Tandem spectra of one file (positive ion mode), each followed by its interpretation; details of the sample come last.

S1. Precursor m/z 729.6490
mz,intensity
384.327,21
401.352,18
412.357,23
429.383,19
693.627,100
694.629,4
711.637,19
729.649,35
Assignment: C46H85N2O4+; most likely C46H84N2O4 as [M+H]+. No structure assigned. (p = 0.72). It comes off at 570 s.
Peak formulas, by exact mass: m/z 729.649 precursor; m/z 711.637 C46H83N2O3+ loss of H2O; m/z 693.627 C46H81N2O2+ loss of 2 H2O; m/z 429.383 C28H49N2O+; m/z 412.357 C28H46NO+; m/z 401.352 C26H45N2O+; m/z 384.327 C26H42NO+

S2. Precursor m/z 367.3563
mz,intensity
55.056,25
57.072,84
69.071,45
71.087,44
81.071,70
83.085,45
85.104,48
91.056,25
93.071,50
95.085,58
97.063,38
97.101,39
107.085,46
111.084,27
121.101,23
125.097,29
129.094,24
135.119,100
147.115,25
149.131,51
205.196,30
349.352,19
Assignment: Composition C24H47O2+; not identified further. Another ion of the same compound would help confirm this. It comes off at 570 s.

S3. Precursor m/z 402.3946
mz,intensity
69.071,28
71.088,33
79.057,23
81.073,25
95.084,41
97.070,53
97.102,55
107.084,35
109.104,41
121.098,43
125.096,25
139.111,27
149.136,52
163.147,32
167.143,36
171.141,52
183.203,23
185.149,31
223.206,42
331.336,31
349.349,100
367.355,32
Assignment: Ion formula probably C24H52NO3+. Another ion of the same compound would help confirm this. It comes off at 570 s.

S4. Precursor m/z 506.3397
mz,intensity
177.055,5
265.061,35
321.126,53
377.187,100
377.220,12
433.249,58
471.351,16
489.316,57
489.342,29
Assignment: [M+NH4]+ of C29H45O4P; best candidate, uncertain: bis(2,4-ditert-butylphenyl) methyl phosphate, COP(=O)(Oc1ccc(C(C)(C)C)cc1C(C)(C)C)Oc1ccc(C(C)(C)C)cc1C(C)(C)C. (p = 0.63). It comes off at 571 s.
Peak formulas, by exact mass: m/z 489.316 C29H46O4P+ loss of NH3; m/z 433.249 C25H38O4P+ loss of C4H11N; m/z 377.187 C21H30O4P+; m/z 321.126 C17H22O4P+; m/z 265.061 C13H14O4P+
Structure candidates for C29H45O4P [M+NH4]+, most likely first: bis(2,4-ditert-butylphenyl) methyl phosphate, COP(=O)(Oc1ccc(C(C)(C)C)cc1C(C)(C)C)Oc1ccc(C(C)(C)C)cc1C(C)(C)C: 63%; something else: 37%

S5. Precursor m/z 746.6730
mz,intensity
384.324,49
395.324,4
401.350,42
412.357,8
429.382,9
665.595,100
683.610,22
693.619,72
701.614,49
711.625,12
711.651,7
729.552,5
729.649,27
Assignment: Ion formula probably C46H88N3O4+. Another ion of the same compound would help confirm this. (p = 0.57). It comes off at 571 s.
Peak formulas, by exact mass: m/z 729.649 C46H85N2O4+ loss of NH3; m/z 701.614 C44H81N2O4+ loss of C2H7N; m/z 683.610 C44H79N2O3+ loss of C2H9NO; m/z 665.595 C44H77N2O2+ loss of C2H11NO2; m/z 429.382 C28H49N2O+; m/z 412.357 C23H46N3O3+; m/z 395.324 C23H43N2O3+

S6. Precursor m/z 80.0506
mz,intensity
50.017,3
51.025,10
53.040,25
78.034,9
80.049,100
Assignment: Composition C5H6N+; not identified further. It comes off at 572 s.

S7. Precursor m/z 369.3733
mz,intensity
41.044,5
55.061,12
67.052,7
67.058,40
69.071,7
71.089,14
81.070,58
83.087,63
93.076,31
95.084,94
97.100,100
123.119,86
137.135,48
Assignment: Ion formula probably C24H49O2+. (p = 0.75). It comes off at 572 s.
Peak formulas, by exact mass: m/z 97.100 C7H13+; m/z 95.084 C7H11+; m/z 83.087 C6H11+; m/z 81.070 C6H9+; m/z 69.071 C5H9+
Structure candidates for C24H48O2 [M+H]+, most likely first: tetracos-15-ene-1,2-diol, CCCCCCCCC=CCCCCCCCCCCCCC(O)CO: 7%; Ethyl docosanoate, CCCCCCCCCCCCCCCCCCCCCC(=O)OCC: 4%; 20-Tetracosene-1,18-diol, CCCC=CCC(O)CCCCCCCCCCCCCCCCCO: 3%; something else: 86%

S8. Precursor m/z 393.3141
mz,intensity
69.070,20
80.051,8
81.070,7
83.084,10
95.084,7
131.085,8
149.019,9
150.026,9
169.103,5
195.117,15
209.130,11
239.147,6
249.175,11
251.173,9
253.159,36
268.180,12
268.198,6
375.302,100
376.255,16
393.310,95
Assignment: Mass differences fit H2O to 375.302. Candidate ion formulas, none certain: C28H41O+ 0.84; C23H41N2O3+ 0.13. Assuming C28H41O+: main product ions: 375.302 C28H39+, 253.159 C18H21O+, 195.117 C15H15+, 131.085 C10H11+, 83.084 C6H11+, 81.070 C6H9+, 69.070 C5H9+. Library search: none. It comes off at 572 s.

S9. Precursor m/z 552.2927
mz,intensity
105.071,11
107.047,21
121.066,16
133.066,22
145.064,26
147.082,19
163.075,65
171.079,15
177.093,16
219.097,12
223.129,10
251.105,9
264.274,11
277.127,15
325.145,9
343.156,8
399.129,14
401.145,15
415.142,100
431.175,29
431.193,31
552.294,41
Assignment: Ion formula probably C32H42NO7+. A better scan would help confirm this. (p = 0.78). It comes off at 572 s.
Peak formulas, by exact mass: m/z 552.294 precursor; m/z 343.156 C20H23O5+; m/z 325.145 C20H21O4+; m/z 277.127 C12H21O7+; m/z 251.105 C17H15O2+; m/z 171.079 C12H11O+; m/z 163.075 C10H11O2+; m/z 147.082 C10H11O+; m/z 145.064 C10H9O+; m/z 133.066 C9H9O+; m/z 121.066 C8H9O+; m/z 105.071 C8H9+

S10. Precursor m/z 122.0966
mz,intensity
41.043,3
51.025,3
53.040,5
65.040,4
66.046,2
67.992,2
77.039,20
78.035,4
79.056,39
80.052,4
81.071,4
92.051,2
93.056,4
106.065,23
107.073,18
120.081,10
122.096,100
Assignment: C8H12N+; most likely C8H11N as [M+H]+. No structure assigned. (p = 0.98). It comes off at 573 s.
Peak formulas, by exact mass: m/z 122.096 precursor; m/z 106.065 C7H8N+ loss of CH4; m/z 81.071 C6H9+ loss of C2H3N; m/z 78.035 C5H4N+ loss of C3H8; m/z 77.039 C6H5+ loss of C2H7N; m/z 53.040 C4H5+ loss of C4H7N
Structure candidates for C8H11N [M+H]+, most likely first: 2,4,6-Trimethylpyridine, Cc1cc(C)nc(C)c1: 28%; 2,3,6-trimethylpyridine, Cc1ccc(C)c(C)n1: 6%; 2,3,5-Trimethylpyridine, Cc1cnc(C)c(C)c1: 4%; something else: 62%

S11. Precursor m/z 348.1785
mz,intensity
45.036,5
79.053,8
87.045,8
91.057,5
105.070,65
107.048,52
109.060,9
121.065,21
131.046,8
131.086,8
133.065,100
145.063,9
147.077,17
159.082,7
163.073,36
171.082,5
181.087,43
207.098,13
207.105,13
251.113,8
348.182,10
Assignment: C19H26NO5+; most likely C19H22O5 as [M+NH4]+. No structure assigned. (p = 0.73). It comes off at 573 s.
Peak formulas, by exact mass: m/z 348.182 precursor; m/z 181.087 C10H13O3+; m/z 171.082 C12H11O+; m/z 159.082 C11H11O+; m/z 145.063 C10H9O+; m/z 133.065 C9H9O+; m/z 131.086 C10H11+; m/z 121.065 C8H9O+; m/z 107.048 C7H7O+; m/z 105.070 C8H9+; m/z 87.045 C4H7O2+; m/z 79.053 C6H7+
Structure candidates for C19H22O5 [M+NH4]+, most likely first: OCC(O)COc1ccc(Cc2ccc(OCC3CO3)cc2)cc1: 13%; OCC(O)COc1ccccc1Cc1ccccc1OCC1CO1: 6%; OCC(O)COc1ccccc1Cc1ccc(OCC2CO2)cc1: 5%; something else: 76%

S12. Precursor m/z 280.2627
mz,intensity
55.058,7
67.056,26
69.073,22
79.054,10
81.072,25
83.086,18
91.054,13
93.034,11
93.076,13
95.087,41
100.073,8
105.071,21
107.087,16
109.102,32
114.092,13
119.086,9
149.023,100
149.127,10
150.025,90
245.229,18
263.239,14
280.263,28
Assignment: Composition C18H34NO+; not identified further. A better scan would help confirm this. Some main peaks are unassigned, so the spectrum may be mixed. It comes off at 573 s.

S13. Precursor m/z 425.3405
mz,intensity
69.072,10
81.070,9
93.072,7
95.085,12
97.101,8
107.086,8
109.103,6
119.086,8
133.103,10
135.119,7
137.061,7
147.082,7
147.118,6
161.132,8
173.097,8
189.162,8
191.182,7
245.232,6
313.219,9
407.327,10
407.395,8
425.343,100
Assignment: Ion formula probably C29H45O2+. (p = 0.84). It comes off at 573 s.
Peak formulas, by exact mass: m/z 425.343 precursor; m/z 313.219 C21H29O2+; m/z 173.097 C12H13O+; m/z 161.132 C12H17+; m/z 147.118 C11H15+; m/z 147.082 C10H11O+; m/z 137.061 C8H9O2+; m/z 119.086 C9H11+; m/z 109.103 C8H13+; m/z 107.086 C8H11+; m/z 97.101 C7H13+; m/z 95.085 C7H11+; m/z 81.070 C6H9+

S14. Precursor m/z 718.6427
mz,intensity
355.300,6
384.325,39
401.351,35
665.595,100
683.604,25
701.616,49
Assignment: C44H84N3O4+; most likely C44H80N2O4 as [M+NH4]+. No structure assigned. (p = 0.72). It comes off at 573 s.
Peak formulas, by exact mass: m/z 701.616 C44H81N2O4+ loss of NH3; m/z 683.604 C44H79N2O3+ loss of H2O + NH3; m/z 665.595 C44H77N2O2+ loss of 2 H2O + NH3; m/z 401.351 C26H45N2O+; m/z 355.300 C25H39O+
Structure candidates for C44H80N2O4 [M+NH4]+, most likely first: CCCCCCC(O)CCCCCCCCCCC(=O)NCc1cccc(CNC(=O)CCCCCCCCCCC(O)CCCCCC)c1: 30%; CCCCCCC(O)CCCCCCCCCCC(=O)NCc1ccc(CNC(=O)CCCCCCCCCCC(O)CCCCCC)cc1: 8%; something else: 62%

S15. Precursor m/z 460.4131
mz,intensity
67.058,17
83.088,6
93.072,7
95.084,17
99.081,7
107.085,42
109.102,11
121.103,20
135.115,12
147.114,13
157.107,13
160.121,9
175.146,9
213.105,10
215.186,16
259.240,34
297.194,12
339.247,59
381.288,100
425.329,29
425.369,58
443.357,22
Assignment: Ion formula probably C30H54NO2+. It comes off at 574 s.

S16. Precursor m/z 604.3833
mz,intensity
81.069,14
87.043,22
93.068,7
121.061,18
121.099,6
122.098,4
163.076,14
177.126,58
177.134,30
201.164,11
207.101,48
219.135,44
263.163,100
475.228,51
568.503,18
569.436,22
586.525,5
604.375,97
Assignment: Fragments with one fitting formula: 87.043 C4H7O2+. Candidate ion formulas, none certain: C32H55NNaO8+ 0.09. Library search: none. It comes off at 574 s.

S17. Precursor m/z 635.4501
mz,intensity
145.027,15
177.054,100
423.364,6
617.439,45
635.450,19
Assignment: [M+H]+ of C37H62O8; a weak lead is COc1cc(C=CC(=O)OCCCCCCCCCCCCCCCCCCCCCCCC(=O)OCC(O)CO)ccc1O or something close to it. (p = 0.51). It comes off at 574 s.
Peak formulas, by exact mass: m/z 635.450 precursor; m/z 617.439 C37H61O7+ loss of H2O; m/z 423.364 C30H47O+; m/z 177.054 C10H9O3+
Structure candidates for C37H62O8 [M+H]+, most likely first: COc1cc(C=CC(=O)OCCCCCCCCCCCCCCCCCCCCCCCC(=O)OCC(O)CO)ccc1O: 36%; COc1cc(C=CC(=O)OCC(O)COC(=O)CCCCCCCCCCCCCCCCCCCCCCCO)ccc1O (in silico): 4%; something else: 60%

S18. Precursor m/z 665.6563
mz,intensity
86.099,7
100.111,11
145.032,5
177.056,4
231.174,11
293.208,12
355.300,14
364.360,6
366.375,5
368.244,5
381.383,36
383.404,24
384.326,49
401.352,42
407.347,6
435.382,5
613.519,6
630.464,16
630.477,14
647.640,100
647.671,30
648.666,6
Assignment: Composition C42H85N2O3+; not identified further. A better scan would help confirm this. It comes off at 574 s.

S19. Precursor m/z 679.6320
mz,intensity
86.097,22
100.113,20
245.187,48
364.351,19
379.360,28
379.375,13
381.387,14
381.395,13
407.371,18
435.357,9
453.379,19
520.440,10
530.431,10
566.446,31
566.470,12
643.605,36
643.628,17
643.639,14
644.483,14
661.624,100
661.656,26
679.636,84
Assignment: Mass differences fit H2O to 661.624. Fragments with one fitting formula: 100.113 C6H14N+, 86.097 C5H12N+. Formula: undetermined. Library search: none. It comes off at 574 s.

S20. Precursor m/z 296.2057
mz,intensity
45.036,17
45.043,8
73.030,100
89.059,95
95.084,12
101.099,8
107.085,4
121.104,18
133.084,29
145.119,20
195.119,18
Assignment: Fragments with one fitting formula: 89.059 C4H9O2+, 73.030 C3H5O2+. Candidate ion formulas, none certain: C13H30NO6+ 0.25. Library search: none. It comes off at 574 s.

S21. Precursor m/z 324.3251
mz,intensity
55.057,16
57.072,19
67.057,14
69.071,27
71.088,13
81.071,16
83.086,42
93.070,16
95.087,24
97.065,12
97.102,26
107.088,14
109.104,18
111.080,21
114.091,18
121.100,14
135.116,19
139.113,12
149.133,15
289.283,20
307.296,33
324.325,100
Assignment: Composition C21H42NO+; not identified further. A better scan would help confirm this. It comes off at 574 s.

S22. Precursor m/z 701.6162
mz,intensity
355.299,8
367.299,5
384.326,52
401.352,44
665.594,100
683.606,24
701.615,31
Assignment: [M+H]+ of C44H80N2O4; a weak lead is CCCCCCC(O)CCCCCCCCCCC(=O)NCc1cccc(CNC(=O)CCCCCCCCCCC(O)CCCCCC)c1 or something close to it. (p = 0.55). It comes off at 575 s.
Peak formulas, by exact mass: m/z 701.615 precursor; m/z 683.606 C44H79N2O3+ loss of H2O; m/z 665.594 C44H77N2O2+ loss of 2 H2O; m/z 401.352 C26H45N2O+; m/z 384.326 C26H42NO+; m/z 367.299 C26H39O+; m/z 355.299 C25H39O+
Structure candidates for C44H80N2O4 [M+H]+, most likely first: CCCCCCC(O)CCCCCCCCCCC(=O)NCc1cccc(CNC(=O)CCCCCCCCCCC(O)CCCCCC)c1: 55%; CCCCCCC(O)CCCCCCCCCCC(=O)NCc1ccc(CNC(=O)CCCCCCCCCCC(O)CCCCCC)cc1: 5%; something else: 40%

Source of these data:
Source given for the study: unidentified soil organisms
Instrument: TripleTOF 5600
Run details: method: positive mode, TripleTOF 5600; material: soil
Study: Nitrogen deposition soil samples
MassIVE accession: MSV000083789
